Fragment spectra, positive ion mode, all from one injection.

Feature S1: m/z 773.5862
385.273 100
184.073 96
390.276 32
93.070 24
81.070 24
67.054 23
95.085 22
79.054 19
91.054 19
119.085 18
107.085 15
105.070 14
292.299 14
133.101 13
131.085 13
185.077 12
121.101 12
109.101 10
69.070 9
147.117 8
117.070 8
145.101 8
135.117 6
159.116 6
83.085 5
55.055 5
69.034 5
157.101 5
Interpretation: Ion formula probably C43H83NO8P+. Elutes at 17.7 min. CE 27.5.

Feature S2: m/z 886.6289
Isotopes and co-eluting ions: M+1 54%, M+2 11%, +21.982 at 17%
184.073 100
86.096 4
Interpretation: C52H89NO8P+; most likely C52H88NO8P as [M+H]+. No structure assigned. Class: Glycerophospholipids. (p = 0.88). Elutes at 17.7 min. CE 27.5.
Fragment ions: m/z 86.096 C5H12N+

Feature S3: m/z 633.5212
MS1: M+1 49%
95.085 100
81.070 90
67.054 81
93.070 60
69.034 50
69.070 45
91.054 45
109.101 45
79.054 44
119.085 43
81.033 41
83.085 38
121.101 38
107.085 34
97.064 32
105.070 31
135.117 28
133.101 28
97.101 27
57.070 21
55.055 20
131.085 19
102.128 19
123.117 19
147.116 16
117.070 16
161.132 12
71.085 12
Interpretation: Low-mass fragments fit 161.132 C12H17+, 147.116 C11H15+, 135.117 C10H15+, 133.101 C10H13+, 131.085 C10H11+, 123.117 C9H15+, 121.101 C9H13+, 119.085 C9H11+, 117.070 C9H9+, 109.101 C8H13+, 107.085 C8H11+, 105.070 C8H9+, 102.128 C6H16N+, 97.101 C7H13+, 97.064 C6H9O+, 95.085 C7H11+, 93.070 C7H9+, 91.054 C7H7+, 83.085 C6H11+, 81.070 C6H9+, 81.033 C5H5O+, 79.054 C6H7+, 71.085 C5H11+, 69.070 C5H9+, 69.034 C4H5O+, 67.054 C5H7+, 57.070 C4H9+, 55.055 C4H7+. Possible markers: 91.054 (benzyl or tropylium). Elutes at 17.7 min. CE 27.5.

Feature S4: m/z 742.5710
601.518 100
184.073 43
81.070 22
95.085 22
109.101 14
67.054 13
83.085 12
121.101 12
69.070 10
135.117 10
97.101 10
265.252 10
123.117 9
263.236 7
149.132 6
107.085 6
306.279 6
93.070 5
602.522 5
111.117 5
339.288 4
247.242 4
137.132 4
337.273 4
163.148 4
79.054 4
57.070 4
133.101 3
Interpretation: C42H81NO7P+; most likely C42H80NO7P as [M+H]+. No structure assigned. Class: Glycerophospholipids. A better scan would help confirm this. (p = 0.81) The spectrum may be mixed. Elutes at 17.8 min. CE 27.5.
Fragment ions: m/z 67.054 C5H7+; m/z 69.070 C5H9+; m/z 81.070 C6H9+; m/z 83.085 C6H11+; m/z 93.070 C7H9+; m/z 95.085 C7H11+; m/z 97.101 C7H13+; m/z 107.085 C8H11+; m/z 109.101 C8H13+; m/z 111.117 C8H15+; m/z 121.101 C9H13+; m/z 123.117 C9H15+; m/z 135.117 C10H15+; m/z 137.132 C10H17+; m/z 149.132 C11H17+; m/z 247.242 C18H31+; m/z 263.236 C18H31O+; m/z 265.252 C18H33O+; m/z 306.279 C20H36NO+; m/z 339.288 C21H39O3+; m/z 601.518 C39H69O4+

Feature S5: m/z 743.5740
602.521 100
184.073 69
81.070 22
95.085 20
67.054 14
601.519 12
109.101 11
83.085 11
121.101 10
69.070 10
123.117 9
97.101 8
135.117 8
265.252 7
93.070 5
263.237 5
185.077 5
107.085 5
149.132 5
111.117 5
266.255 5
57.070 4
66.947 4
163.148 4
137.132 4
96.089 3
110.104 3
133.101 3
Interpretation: Low-mass fragments fit 135.117 C10H15+, 123.117 C9H15+, 121.101 C9H13+, 109.101 C8H13+, 97.101 C7H13+, 95.085 C7H11+, 93.070 C7H9+, 83.085 C6H11+, 81.070 C6H9+, 69.070 C5H9+, 67.054 C5H7+. The spectrum may be mixed. Elutes at 17.8 min. CE 27.5.

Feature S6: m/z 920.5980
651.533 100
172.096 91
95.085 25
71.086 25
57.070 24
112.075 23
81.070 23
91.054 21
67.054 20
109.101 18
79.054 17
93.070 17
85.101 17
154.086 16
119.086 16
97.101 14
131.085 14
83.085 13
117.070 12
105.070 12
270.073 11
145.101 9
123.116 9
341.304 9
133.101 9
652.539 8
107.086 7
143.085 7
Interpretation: Low-mass fragments fit 172.096 C8H14NO3+, 154.086 C8H12NO2+, 145.101 C11H13+, 143.085 C11H11+, 133.101 C10H13+, 131.085 C10H11+, 123.116 C9H15+, 119.086 C9H11+, 117.070 C9H9+, 112.075 C6H10NO+, 109.101 C8H13+, 107.086 C8H11+, 105.070 C8H9+, 97.101 C7H13+, 95.085 C7H11+, 93.070 C7H9+, 91.054 C7H7+, 85.101 C6H13+, 83.085 C6H11+, 81.070 C6H9+, 79.054 C6H7+, 71.086 C5H11+, 67.054 C5H7+, 57.070 C4H9+. Possible markers: 91.054 (benzyl or tropylium). Elutes at 17.8 min. CE 27.5.

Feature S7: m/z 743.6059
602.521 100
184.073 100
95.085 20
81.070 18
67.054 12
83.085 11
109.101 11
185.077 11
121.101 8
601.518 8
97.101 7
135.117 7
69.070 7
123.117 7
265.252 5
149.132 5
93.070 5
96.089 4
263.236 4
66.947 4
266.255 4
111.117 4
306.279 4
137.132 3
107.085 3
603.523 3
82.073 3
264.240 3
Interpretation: Ion formula probably C42H84N2O6P+. (p = 0.86) The spectrum may be mixed. Elutes at 17.8 min. CE 27.5.
Fragment ions: m/z 67.054 C5H7+; m/z 69.070 C5H9+; m/z 81.070 C6H9+; m/z 83.085 C6H11+; m/z 93.070 C7H9+; m/z 95.085 C7H11+; m/z 97.101 C7H13+; m/z 109.101 C8H13+; m/z 121.101 C9H13+; m/z 123.117 C9H15+; m/z 135.117 C10H15+; m/z 149.132 C11H17+; m/z 263.236 C18H31O+; m/z 265.252 C18H33O+

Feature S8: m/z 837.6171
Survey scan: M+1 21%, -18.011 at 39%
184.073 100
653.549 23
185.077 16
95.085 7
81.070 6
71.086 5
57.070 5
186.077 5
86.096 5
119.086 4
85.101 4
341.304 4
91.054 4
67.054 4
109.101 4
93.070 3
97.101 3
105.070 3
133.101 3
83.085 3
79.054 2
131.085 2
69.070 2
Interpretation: Low-mass fragments fit 95.085 C7H11+, 81.070 C6H9+, 71.086 C5H11+, 57.070 C4H9+. Elutes at 17.8 min. CE 27.5.

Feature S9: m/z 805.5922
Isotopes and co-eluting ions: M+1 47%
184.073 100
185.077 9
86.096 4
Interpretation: Ion formula probably C47H83NO7P+. Elutes at 17.8 min. CE 27.5.

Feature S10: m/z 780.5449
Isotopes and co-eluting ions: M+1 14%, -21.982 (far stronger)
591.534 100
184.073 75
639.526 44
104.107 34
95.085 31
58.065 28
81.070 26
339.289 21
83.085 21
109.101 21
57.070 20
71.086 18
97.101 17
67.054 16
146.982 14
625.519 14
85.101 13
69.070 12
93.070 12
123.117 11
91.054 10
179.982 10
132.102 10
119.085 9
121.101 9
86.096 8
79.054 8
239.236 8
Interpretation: Losses from the precursor: C2H8NO4P to 639.526. Low-mass fragments fit 132.102 C6H14NO2+, 123.117 C9H15+, 121.101 C9H13+, 119.085 C9H11+, 109.101 C8H13+, 104.107 C5H14NO+, 97.101 C7H13+, 95.085 C7H11+, 93.070 C7H9+, 91.054 C7H7+, 86.096 C5H12N+, 85.101 C6H13+, 83.085 C6H11+, 81.070 C6H9+, 79.054 C6H7+, 71.086 C5H11+, 69.070 C5H9+, 67.054 C5H7+, 58.065 C3H8N+, 57.070 C4H9+. Possible markers: 104.107 (choline). Elutes at 17.8 min. CE 27.5.

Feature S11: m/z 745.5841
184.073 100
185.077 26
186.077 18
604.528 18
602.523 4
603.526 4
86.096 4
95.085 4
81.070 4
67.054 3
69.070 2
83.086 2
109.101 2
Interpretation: C41H82N2O7P+; most likely C41H81N2O7P as [M+H]+. No structure assigned. (p = 0.76) The spectrum may be mixed. Elutes at 17.8 min. CE 27.5.
Fragment ions: m/z 86.096 C5H12N+; m/z 604.528 C38H70NO4+

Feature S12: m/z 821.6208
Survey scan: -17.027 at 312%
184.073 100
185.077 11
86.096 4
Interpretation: Probably PC O-40:6, C48H86NO7P, as [M+H]+. The selected precursor is its M+1 isotope peak. (p = 0.79). Elutes at 17.8 min. CE 27.5.

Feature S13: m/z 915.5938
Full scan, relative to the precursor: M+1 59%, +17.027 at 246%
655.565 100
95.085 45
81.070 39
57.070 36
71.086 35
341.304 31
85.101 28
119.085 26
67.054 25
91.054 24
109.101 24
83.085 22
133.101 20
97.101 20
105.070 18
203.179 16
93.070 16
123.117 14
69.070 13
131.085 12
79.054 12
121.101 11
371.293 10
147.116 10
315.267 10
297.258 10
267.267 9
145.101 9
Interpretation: Tentatively the lipid PI 40:4 (C49H87O13P, [M+H]+). This ion alone may not settle the call. (p = 0.53). Elutes at 17.9 min. CE 27.5.
Fragment ions: m/z 57.070 C4H9+; m/z 67.054 C5H7+; m/z 69.070 C5H9+; m/z 71.086 C5H11+; m/z 79.054 C6H7+; m/z 81.070 C6H9+; m/z 83.085 C6H11+; m/z 85.101 C6H13+; m/z 91.054 C7H7+; m/z 93.070 C7H9+; m/z 95.085 C7H11+; m/z 97.101 C7H13+; m/z 105.070 C8H9+; m/z 109.101 C8H13+; m/z 119.085 C9H11+; m/z 121.101 C9H13+; m/z 123.117 C9H15+; m/z 131.085 C10H11+; m/z 133.101 C10H13+; m/z 145.101 C11H13+; m/z 147.116 C11H15+; m/z 203.179 C15H23+; m/z 267.267 C18H35O+; m/z 297.258 C22H33+; m/z 315.267 C22H35O+; m/z 341.304 C21H41O3+; m/z 371.293 C25H39O2+; m/z 655.565 C43H75O4+

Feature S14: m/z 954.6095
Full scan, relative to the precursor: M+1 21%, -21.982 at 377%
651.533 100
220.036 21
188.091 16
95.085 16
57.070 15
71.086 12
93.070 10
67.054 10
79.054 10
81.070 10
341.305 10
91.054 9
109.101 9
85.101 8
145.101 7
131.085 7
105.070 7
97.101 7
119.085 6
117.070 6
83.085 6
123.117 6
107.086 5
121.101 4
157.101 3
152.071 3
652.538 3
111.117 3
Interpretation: Tentatively CCC=CCC=CCC=CCC=CCC=CCC=CCCC(=O)OC(COC(=O)CCCCCCCCCCCCCCCCC)COP(=O)(O)OCCNCC1(O)OCC(O)C(O)C1O or a related isomer (C51H88NO13P, [M+H]+). Class: Glycerophospholipids. (p = 0.55). Elutes at 17.9 min. CE 27.5.
Chance of each structure for C51H88NO13P [M+H]+: 55% CCC=CCC=CCC=CCC=CCC=CCC=CCCC(=O)OC(COC(=O)CCCCCCCCCCCCCCCCC)COP(=O)(O)OCCNCC1(O)OCC(O)C(O)C1O; 45% something else
Fragment ions: m/z 57.070 C4H9+; m/z 67.054 C5H7+; m/z 71.086 C5H11+; m/z 79.054 C6H7+; m/z 81.070 C6H9+; m/z 83.085 C6H11+; m/z 85.101 C6H13+; m/z 91.054 C7H7+; m/z 93.070 C7H9+; m/z 95.085 C7H11+; m/z 97.101 C7H13+; m/z 105.070 C8H9+; m/z 107.086 C8H11+; m/z 109.101 C8H13+; m/z 117.070 C9H9+; m/z 119.085 C9H11+; m/z 123.117 C9H15+; m/z 131.085 C10H11+; m/z 145.101 C11H13+; m/z 188.091 C8H14NO4+; m/z 220.036 C7H11NO5P+; m/z 341.305 C21H41O3+

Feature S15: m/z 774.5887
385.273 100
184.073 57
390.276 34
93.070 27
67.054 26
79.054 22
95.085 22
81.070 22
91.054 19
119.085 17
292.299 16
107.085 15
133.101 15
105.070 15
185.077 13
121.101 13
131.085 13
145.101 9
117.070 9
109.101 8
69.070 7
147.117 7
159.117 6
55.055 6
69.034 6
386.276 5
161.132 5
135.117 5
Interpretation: Low-mass fragments fit 161.132 C12H17+, 159.117 C12H15+, 147.117 C11H15+, 145.101 C11H13+, 135.117 C10H15+, 133.101 C10H13+, 131.085 C10H11+, 121.101 C9H13+, 119.085 C9H11+, 117.070 C9H9+, 109.101 C8H13+, 107.085 C8H11+, 105.070 C8H9+, 95.085 C7H11+, 93.070 C7H9+, 91.054 C7H7+, 81.070 C6H9+, 79.054 C6H7+, 69.070 C5H9+, 69.034 C4H5O+, 67.054 C5H7+, 55.055 C4H7+. Possible markers: 91.054 (benzyl or tropylium). The spectrum may be mixed. Elutes at 17.9 min. CE 27.5.

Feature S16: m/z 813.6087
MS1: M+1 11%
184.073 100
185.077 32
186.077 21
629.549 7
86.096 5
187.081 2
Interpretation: Ion formula probably C45H86N2O8P+. This ion alone may not settle the call. (p = 0.79). Elutes at 17.9 min. CE 27.5.
Fragment ions: m/z 86.096 C5H12N+; m/z 629.549 C41H73O4+

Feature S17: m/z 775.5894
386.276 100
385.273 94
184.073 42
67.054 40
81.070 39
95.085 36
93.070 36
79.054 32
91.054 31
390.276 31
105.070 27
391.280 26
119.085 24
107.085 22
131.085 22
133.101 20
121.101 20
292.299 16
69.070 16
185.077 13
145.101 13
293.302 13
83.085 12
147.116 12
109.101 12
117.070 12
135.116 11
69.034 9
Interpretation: Low-mass fragments fit 147.116 C11H15+, 145.101 C11H13+, 135.116 C10H15+, 133.101 C10H13+, 131.085 C10H11+, 121.101 C9H13+, 119.085 C9H11+, 117.070 C9H9+, 109.101 C8H13+, 107.085 C8H11+, 105.070 C8H9+, 95.085 C7H11+, 93.070 C7H9+, 91.054 C7H7+, 83.085 C6H11+, 81.070 C6H9+, 79.054 C6H7+, 69.070 C5H9+, 69.034 C4H5O+, 67.054 C5H7+. Possible markers: 91.054 (benzyl or tropylium). The spectrum may be mixed. Elutes at 17.9 min. CE 27.5.

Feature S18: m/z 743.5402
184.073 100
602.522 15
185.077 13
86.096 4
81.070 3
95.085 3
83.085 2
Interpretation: Ion formula C41H77NO8P+; adduct and structure open. Class: Glycerophospholipids. The selected precursor is its M+1 isotope peak. (p = 0.98) The spectrum may be mixed. Elutes at 17.9 min. CE 27.5.

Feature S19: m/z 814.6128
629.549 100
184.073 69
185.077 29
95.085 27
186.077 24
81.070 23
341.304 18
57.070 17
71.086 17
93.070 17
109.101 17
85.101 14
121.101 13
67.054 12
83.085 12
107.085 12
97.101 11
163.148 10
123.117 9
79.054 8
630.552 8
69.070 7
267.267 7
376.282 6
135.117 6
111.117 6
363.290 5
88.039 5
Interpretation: Low-mass fragments fit 163.148 C12H19+, 135.117 C10H15+, 123.117 C9H15+, 121.101 C9H13+, 111.117 C8H15+, 109.101 C8H13+, 107.085 C8H11+, 97.101 C7H13+, 95.085 C7H11+, 93.070 C7H9+, 85.101 C6H13+, 83.085 C6H11+, 81.070 C6H9+, 79.054 C6H7+, 71.086 C5H11+, 69.070 C5H9+, 67.054 C5H7+, 57.070 C4H9+. The spectrum may be mixed. Elutes at 17.9 min. CE 27.5.

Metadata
MS platform: Thermo Q Exactive Orbitrap
Run details: method: positive mode; run type: pooled QC; material: Heart; treatment: High Fat Diet; sample source: Heart
Dataset: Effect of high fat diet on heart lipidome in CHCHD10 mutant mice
